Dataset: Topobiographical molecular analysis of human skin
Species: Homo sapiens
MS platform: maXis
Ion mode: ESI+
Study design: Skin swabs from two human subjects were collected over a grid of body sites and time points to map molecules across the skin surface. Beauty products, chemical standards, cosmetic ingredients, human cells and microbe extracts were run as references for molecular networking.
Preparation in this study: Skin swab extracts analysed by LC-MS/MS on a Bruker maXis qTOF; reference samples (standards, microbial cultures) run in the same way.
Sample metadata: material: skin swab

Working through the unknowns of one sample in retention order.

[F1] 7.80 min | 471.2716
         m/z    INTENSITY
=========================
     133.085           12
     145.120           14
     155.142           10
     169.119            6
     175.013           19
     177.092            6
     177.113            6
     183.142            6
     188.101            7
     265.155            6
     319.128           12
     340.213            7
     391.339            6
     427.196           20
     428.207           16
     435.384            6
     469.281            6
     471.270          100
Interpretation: Best ion formula, uncertain: C26H40NaO6+. This ion alone may not settle the call.

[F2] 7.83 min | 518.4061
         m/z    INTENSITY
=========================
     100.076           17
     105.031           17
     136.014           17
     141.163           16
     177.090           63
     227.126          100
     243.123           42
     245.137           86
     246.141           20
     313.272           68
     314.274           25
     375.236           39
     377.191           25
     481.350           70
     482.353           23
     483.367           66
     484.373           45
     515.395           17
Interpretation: Best ion formula, uncertain: C28H56NO7+.
Peaks:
  105.031 C7H5O+
  141.163 C10H21+
  177.090 C11H13O2+
  227.126 C12H19O4+
  243.123 C12H19O5+
  245.137 C12H21O5+
  313.272 C19H37O3+
  375.236 C19H35O7+
  483.367 C28H51O6+

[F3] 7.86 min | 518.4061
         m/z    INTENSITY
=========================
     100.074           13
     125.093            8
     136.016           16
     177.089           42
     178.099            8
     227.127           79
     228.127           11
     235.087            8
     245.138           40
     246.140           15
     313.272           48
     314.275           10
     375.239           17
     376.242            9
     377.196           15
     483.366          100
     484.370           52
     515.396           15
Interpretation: Best ion formula, uncertain: C28H56NO7+.
Peaks:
  177.089 C11H13O2+
  227.127 C12H19O4+
  245.138 C12H21O5+
  313.272 C19H37O3+
  375.239 C19H35O7+
  483.366 C28H51O6+

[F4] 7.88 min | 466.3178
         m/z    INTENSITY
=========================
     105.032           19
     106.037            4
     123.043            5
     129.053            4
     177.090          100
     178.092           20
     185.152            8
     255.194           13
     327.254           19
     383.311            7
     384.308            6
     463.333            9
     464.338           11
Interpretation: Likely formula C26H40O6 ([M+NH4]+, ion C26H44NO6+). (p = 0.78).
Peaks:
  105.032 C7H5O+
  123.043 C7H7O2+
  129.053 C6H9O3+
  177.090 C11H13O2+
  185.152 C11H21O2+
  255.194 C15H27O3+
  383.311 C23H43O4+
  384.308 C22H42NO4+

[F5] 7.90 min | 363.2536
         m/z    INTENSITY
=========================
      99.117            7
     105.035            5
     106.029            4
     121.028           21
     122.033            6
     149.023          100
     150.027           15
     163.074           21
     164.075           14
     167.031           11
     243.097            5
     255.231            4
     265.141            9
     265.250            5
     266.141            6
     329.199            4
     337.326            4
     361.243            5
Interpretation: [M+H]+ of C22H34O4; a weak lead is Diheptyl phthalate, CCCCCCCOC(=O)c1ccccc1C(=O)OCCCCCCC or something close to it. (p = 0.53).
Peaks:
  99.117 C7H15+
  121.028 C7H5O2+
  149.023 C8H5O3+
  163.074 C10H11O2+
  255.231 C16H31O2+
  265.141 C15H21O4+
  265.250 C18H33O+
Structure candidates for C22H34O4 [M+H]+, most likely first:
  diheptyl benzene-1,4-dicarboxylate, CCCCCCCOC(=O)c1ccc(C(=O)OCCCCCCC)cc1 (0.09)
  bis(5-methylhexyl) benzene-1,4-dicarboxylate, CC(C)CCCCOC(=O)c1ccc(C(=O)OCCCCC(C)C)cc1 (0.05)
  Diheptyl phthalate, CCCCCCCOC(=O)c1ccccc1C(=O)OCCCCCCC (0.05)
  bis(2,4-dimethylpentan-3-yl) benzene-1,4-dicarboxylate, CC(C)C(OC(=O)c1ccc(C(=O)OC(C(C)C)C(C)C)cc1)C(C)C (0.05)
  bis(2-methylhexyl) benzene-1,4-dicarboxylate, CCCCC(C)COC(=O)c1ccc(C(=O)OCC(C)CCCC)cc1 (0.03)
  something else (0.73)

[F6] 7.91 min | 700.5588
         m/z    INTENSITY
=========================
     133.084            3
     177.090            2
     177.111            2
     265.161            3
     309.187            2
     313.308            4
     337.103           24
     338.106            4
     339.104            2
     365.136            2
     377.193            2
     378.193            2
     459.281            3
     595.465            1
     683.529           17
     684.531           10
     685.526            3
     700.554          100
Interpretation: Likely formula C36H74O11 ([M+NH4]+, ion C36H78NO11+).

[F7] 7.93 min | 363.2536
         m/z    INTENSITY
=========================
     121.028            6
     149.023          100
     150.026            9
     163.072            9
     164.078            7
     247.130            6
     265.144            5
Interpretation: [M+H]+ of C22H34O4; a weak lead is Diheptyl phthalate, CCCCCCCOC(=O)c1ccccc1C(=O)OCCCCCCC or something close to it. (p = 0.54).
Peaks:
  121.028 C7H5O2+
  149.023 C8H5O3+
  247.130 C15H19O3+
  265.144 C15H21O4+
Structure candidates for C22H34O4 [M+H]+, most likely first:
  diheptyl benzene-1,4-dicarboxylate, CCCCCCCOC(=O)c1ccc(C(=O)OCCCCCCC)cc1 (0.09)
  bis(5-methylhexyl) benzene-1,4-dicarboxylate, CC(C)CCCCOC(=O)c1ccc(C(=O)OCCCCC(C)C)cc1 (0.05)
  Diheptyl phthalate, CCCCCCCOC(=O)c1ccccc1C(=O)OCCCCCCC (0.05)
  bis(2,4-dimethylpentan-3-yl) benzene-1,4-dicarboxylate, CC(C)C(OC(=O)c1ccc(C(=O)OC(C(C)C)C(C)C)cc1)C(C)C (0.05)
  bis(2-methylhexyl) benzene-1,4-dicarboxylate, CCCCC(C)COC(=O)c1ccc(C(=O)OCC(C)CCCC)cc1 (0.03)
  something else (0.73)

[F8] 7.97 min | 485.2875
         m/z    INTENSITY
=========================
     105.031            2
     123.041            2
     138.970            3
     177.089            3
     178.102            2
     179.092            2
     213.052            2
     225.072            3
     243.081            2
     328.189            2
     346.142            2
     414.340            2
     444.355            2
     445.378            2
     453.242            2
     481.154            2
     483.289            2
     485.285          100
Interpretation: Composition C27H42NaO6+; not identified further. This ion alone may not settle the call.

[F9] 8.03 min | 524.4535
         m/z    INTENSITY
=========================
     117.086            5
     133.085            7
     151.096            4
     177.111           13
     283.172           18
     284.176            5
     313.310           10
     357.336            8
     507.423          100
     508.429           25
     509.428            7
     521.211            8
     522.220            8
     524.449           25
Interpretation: Likely formula C28H58O7 ([M+NH4]+, ion C28H62NO7+). Likely class: Organooxygen compounds. A better scan would help confirm this. (p = 0.93).
Peaks:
  151.096 C6H15O4+
  283.172 C12H27O7+
  507.423 C28H59O7+
  524.449 precursor
Structure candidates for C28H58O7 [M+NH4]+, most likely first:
  CCCCCCCCCCCCCCCCOCCOCCOCCOCCOCCOCCO (0.47)
  something else (0.53)

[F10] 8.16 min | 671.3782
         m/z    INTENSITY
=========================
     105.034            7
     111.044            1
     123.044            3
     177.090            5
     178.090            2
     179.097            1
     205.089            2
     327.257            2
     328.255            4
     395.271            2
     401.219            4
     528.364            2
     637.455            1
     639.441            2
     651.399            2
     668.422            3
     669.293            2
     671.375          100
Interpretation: Likely formula C36H56O10 ([M+Na]+, ion C36H56NaO10+). This ion alone may not settle the call. (p = 0.77).
Peaks:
  105.034 C7H5O+
  111.044 C6H7O2+
  123.044 C7H7O2+
  177.090 C11H13O2+
  395.271 C21H40NaO5+
  401.219 C20H33O8+
  671.375 precursor

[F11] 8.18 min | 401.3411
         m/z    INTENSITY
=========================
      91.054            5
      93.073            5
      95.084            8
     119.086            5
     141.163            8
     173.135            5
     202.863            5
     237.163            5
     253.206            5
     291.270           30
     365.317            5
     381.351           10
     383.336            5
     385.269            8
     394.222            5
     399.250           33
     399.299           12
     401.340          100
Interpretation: Best ion formula, uncertain: C27H45O2+.

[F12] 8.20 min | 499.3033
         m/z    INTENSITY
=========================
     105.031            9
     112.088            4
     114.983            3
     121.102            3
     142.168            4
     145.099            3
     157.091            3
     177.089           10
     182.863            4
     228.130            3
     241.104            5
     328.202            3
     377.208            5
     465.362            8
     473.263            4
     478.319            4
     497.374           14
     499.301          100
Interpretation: Composition C28H44NaO6+; not identified further. This ion alone may not settle the call.

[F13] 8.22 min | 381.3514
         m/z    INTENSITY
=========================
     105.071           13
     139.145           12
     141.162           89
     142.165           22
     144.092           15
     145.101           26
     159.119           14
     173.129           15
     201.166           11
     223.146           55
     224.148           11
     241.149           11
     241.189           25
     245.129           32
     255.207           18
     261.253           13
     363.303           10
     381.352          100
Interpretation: Best ion formula, uncertain: C28H45+. A better scan would help confirm this.

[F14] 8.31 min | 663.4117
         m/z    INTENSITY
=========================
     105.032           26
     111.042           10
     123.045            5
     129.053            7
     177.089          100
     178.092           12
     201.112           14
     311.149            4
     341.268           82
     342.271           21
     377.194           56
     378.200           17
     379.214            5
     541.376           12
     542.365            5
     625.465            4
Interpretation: Best ion formula, uncertain: C37H59O10+. This ion alone may not settle the call. (p = 0.78).
Peaks:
  105.032 C7H5O+
  111.042 C6H7O2+
  123.045 C7H7O2+
  129.053 C6H9O3+
  177.089 C11H13O2+
  201.112 C10H17O4+
  311.149 C16H23O6+
  341.268 C20H37O4+
  377.194 C21H29O6+
  379.214 C21H31O6+
  541.376 C30H53O8+

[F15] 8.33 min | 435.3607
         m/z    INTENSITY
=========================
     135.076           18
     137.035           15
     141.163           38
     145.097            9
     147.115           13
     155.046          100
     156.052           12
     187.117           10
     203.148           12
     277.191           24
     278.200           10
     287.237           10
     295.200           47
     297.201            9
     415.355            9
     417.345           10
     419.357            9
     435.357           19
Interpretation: Best ion formula, uncertain: C24H52O4P+. A better scan would help confirm this. (p = 0.73).
Peaks:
  137.035 C4H10O3P+
  141.163 C10H21+
  147.115 C11H15+
  155.046 C4H12O4P+
  277.191 C14H30O3P+
  295.200 C14H32O4P+
  417.345 C24H50O3P+
  435.357 precursor

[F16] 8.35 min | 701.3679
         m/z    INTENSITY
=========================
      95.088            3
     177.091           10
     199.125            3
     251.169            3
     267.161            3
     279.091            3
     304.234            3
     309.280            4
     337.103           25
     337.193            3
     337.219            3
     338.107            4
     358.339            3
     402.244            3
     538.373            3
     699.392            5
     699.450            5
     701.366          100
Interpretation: Likely formula C37H58O10 ([M+K]+, ion C37H58KO10+). This ion alone may not settle the call. (p = 0.75).
Peaks:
  177.091 C11H13O2+
  309.280 C20H37O2+
  337.219 C16H33O7+
  701.366 precursor

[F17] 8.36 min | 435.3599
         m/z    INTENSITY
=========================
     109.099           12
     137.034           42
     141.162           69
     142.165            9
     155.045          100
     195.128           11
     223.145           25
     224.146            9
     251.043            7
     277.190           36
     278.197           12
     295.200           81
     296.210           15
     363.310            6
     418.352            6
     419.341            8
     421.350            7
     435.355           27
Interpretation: Likely formula C24H51O4P ([M+H]+, ion C24H52O4P+). (p = 0.72).
Peaks:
  109.099 C8H13+
  137.034 C4H10O3P+
  141.162 C10H21+
  155.045 C4H12O4P+
  277.190 C14H30O3P+
  295.200 C14H32O4P+
  435.355 precursor

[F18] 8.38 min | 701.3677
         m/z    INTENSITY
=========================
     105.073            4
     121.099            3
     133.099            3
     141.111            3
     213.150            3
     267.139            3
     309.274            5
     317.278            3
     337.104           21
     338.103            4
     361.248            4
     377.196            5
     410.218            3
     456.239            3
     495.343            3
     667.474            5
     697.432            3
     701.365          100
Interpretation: Best ion formula, uncertain: C37H58KO10+. This ion alone may not settle the call. (p = 0.58).
Peaks:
  121.099 C9H13+
  133.099 C10H13+
  267.139 C18H19O2+
  309.274 C20H37O2+
  377.196 C21H29O6+
  701.365 precursor

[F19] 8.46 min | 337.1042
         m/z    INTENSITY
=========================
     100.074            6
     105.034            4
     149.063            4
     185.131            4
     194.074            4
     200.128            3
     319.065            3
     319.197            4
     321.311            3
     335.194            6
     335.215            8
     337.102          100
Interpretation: Best ion formula, uncertain: C18H18NaO5+.

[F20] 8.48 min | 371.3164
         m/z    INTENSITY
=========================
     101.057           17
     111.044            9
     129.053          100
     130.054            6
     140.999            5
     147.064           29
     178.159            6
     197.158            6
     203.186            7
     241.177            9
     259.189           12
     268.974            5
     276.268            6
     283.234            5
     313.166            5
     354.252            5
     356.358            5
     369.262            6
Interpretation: Tentatively Di(2-ethylhexyl) adipate, CCCCC(CC)COC(=O)CCCCC(=O)OCC(CC)CCCC (C22H42O4, [M+H]+). A better scan would help confirm this. (p = 0.51).
Peaks:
  111.044 C6H7O2+
  129.053 C6H9O3+
  147.064 C6H11O4+
  241.177 C14H25O3+
  259.189 C14H27O4+
Structure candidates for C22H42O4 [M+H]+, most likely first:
  Di(2-ethylhexyl) adipate, CCCCC(CC)COC(=O)CCCCC(=O)OCC(CC)CCCC (0.51)
  Dioctyl adipate, CCCCCCCCOC(=O)CCCCC(=O)OCCCCCCCC (0.08)
  something else (0.41)

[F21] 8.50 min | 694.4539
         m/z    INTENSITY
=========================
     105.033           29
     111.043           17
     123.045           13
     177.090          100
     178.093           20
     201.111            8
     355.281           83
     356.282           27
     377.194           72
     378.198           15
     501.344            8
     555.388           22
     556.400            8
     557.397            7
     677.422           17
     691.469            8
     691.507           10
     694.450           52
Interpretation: Likely formula C38H60O10 ([M+NH4]+, ion C38H64NO10+). (p = 0.73).
Peaks:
  105.033 C7H5O+
  111.043 C6H7O2+
  177.090 C11H13O2+
  201.111 C10H17O4+
  355.281 C21H39O4+
  377.194 C21H29O6+
  501.344 C27H49O8+
  555.388 C31H55O8+
  557.397 C31H57O8+
  677.422 C38H61O10+
  694.450 precursor

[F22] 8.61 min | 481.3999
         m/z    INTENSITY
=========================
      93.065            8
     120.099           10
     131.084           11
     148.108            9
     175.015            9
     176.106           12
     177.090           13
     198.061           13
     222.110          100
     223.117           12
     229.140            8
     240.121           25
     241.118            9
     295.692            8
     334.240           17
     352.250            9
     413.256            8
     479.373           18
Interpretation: Best ion formula, uncertain: C28H53N2O4+. A better scan would help confirm this. (p = 0.77).
Peaks:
  93.065 C2H9N2O2+
  120.099 C5H14NO2+
  131.084 C10H11+
  176.106 C11H14NO+
  177.090 C11H13O2+
  222.110 C12H16NO3+
  229.140 C12H21O4+
  240.121 C12H18NO4+

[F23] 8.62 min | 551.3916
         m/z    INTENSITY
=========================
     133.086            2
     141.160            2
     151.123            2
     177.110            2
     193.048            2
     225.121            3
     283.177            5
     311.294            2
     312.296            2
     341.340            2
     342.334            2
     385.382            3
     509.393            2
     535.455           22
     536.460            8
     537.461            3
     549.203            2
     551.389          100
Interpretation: Composition C30H56NaO7+; not identified further. This ion alone may not settle the call.

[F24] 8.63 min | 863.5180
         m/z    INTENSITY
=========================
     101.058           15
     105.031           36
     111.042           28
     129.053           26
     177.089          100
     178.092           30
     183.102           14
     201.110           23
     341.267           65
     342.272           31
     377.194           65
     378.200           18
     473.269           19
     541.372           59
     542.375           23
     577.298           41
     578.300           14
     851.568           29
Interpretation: Best ion formula, uncertain: C47H75O14+. This ion alone may not settle the call. (p = 0.64).
Peaks:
  101.058 C5H9O2+
  111.042 C6H7O2+
  129.053 C6H9O3+
  177.089 C11H13O2+
  183.102 C10H15O3+
  201.110 C10H17O4+
  341.267 C20H37O4+
  377.194 C21H29O6+
  541.372 C30H53O8+
  577.298 C31H45O10+

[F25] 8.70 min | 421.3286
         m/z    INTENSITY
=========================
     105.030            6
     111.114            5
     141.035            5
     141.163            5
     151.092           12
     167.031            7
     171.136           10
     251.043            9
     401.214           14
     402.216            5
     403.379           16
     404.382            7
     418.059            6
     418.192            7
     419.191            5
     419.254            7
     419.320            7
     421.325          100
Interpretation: Best ion formula, uncertain: C24H46NaO4+. This ion alone may not settle the call.
